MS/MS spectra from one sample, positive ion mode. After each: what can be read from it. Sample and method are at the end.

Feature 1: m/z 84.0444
56.050 (36, C3H6N+ (loss of CO)), 69.955 (5), 69.979 (6), 84.045 (100, precursor)
Which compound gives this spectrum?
Best ion formula, uncertain: C4H6NO+.

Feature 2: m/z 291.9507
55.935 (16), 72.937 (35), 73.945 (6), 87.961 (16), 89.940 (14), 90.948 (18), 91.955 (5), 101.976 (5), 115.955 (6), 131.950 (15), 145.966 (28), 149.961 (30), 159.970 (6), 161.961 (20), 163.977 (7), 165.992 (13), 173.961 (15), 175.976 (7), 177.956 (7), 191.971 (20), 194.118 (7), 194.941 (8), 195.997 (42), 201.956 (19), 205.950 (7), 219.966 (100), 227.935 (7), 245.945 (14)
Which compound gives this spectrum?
Likely inorganic or metal-containing ion.

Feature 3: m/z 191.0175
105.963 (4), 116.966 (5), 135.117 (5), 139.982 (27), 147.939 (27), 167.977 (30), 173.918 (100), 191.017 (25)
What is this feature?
Likely inorganic or metal-containing ion.

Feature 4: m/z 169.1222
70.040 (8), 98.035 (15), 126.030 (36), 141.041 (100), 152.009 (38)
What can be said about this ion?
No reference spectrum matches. No formula scored well. Fragments with one fitting formula: 98.035 C3H4N3O+.

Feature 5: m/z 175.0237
68.997 (100, C3HO2+ (loss of C3H6O4)), 87.008 (6, C3H3O3+ (loss of C3H4O3)), 98.984 (22), 111.008 (9, C5H3O3+ (loss of CH2O2 + H2O))
What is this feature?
Ion formula C6H7O6+; adduct and structure open.
Possible structures (probability): Citric acid, O=C(O)CC(O)(CC(=O)O)C(=O)O as [M+H-H2O]+ (0.26); 3,4-dihydroxyhexa-2,4-dienedioic acid, O=C(O)C=C(O)C(O)=CC(=O)O as [M+H]+ (0.12); Aconitic acid, O=C(O)C=C(CC(=O)O)C(=O)O as [M+H]+ (0.08); 2,4-dioxohexanedioic acid, O=C(O)CC(=O)CC(=O)C(=O)O as [M+H]+ (in silico) (0.05); other (0.49)

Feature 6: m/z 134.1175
86.096 (100, C5H12N+ (loss of CH4O2)), 134.117 (42, precursor)
Which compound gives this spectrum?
Likely formula C6H15NO2 ([M+H]+, ion C6H16NO2+).

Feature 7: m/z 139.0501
68.997 (20, C3HO2+ (loss of C3H6N2)), 93.045 (19, C5H5N2+ (loss of CH2O2)), 95.061 (20, C5H7N2+ (loss of CO2)), 111.008 (9), 116.966 (7), 121.040 (96, C6H5N2O+ (loss of H2O)), 139.050 (100, precursor)
Which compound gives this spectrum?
[M+H]+ of C6H6N2O2; best candidate, uncertain: Urocanic acid, O=C(O)C=Cc1cnc[nH]1.
Possible structures for C6H6N2O2 [M+H]+ (probability): Urocanic acid, O=C(O)C=Cc1cnc[nH]1 (0.70); 2-(1H-pyrimidin-6-ylidene)acetic acid, O=C(O)C=C1C=CN=CN1 (0.08); other (0.22)

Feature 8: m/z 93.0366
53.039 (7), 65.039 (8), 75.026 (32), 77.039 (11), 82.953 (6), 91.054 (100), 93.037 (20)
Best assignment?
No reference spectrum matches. No formula scored well. Mass differences fit H2O to 75.026.

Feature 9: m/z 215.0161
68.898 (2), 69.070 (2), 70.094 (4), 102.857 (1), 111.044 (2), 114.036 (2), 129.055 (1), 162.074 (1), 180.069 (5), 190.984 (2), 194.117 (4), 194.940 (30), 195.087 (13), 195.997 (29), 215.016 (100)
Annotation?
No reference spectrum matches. No formula scored well.

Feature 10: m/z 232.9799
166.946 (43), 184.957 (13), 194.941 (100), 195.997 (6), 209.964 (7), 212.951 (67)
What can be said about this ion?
Likely inorganic or metal-containing ion.

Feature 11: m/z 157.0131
53.939 (31), 68.997 (53, C3HO2+ (loss of C3H4O3)), 69.070 (8), 70.942 (8), 97.007 (4), 106.992 (15), 111.007 (100, C5H3O3+ (loss of CH2O2)), 112.976 (33), 116.966 (5), 123.966 (4), 125.002 (31), 126.955 (29), 133.949 (18), 139.002 (85), 144.965 (11), 151.960 (15), 157.012 (7, precursor)
Identity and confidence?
Likely formula C6H4O5 ([M+H]+, ion C6H5O5+).
Possible structures (probability): 2-hydroxy-6-oxopyran-4-carboxylic acid, O=C(O)c1cc(O)oc(=O)c1 as [M+H]+ (0.15); 4-hydroxy-6-oxopyran-3-carboxylic acid, O=C(O)c1coc(=O)cc1O as [M+H]+ (0.07); Citric acid, O=C(O)CC(O)(CC(=O)O)C(=O)O as [M+H-2H2O]+ (0.06); other (0.72)

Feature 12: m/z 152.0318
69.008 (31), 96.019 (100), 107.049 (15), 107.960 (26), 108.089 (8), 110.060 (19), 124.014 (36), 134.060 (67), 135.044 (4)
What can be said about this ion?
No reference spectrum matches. No formula scored well. Fragments with one fitting formula: 96.019 C3H2N3O+.

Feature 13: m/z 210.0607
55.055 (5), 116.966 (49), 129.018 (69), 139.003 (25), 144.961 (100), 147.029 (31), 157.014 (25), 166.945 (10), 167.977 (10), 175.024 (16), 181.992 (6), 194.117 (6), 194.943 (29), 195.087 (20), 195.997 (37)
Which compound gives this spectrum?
Best ion formula, uncertain: C6H12NO7+. The call may need more than this one scan. Some main peaks are unassigned, so the spectrum may be mixed.

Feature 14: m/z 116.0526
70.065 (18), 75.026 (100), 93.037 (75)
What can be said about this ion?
Likely aluminium adduct ion: AlC3H9N2O+.

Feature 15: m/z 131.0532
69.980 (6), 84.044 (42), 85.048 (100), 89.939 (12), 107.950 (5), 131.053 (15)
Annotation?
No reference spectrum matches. No formula scored well. Mass differences fit CH2O2 to 85.048.
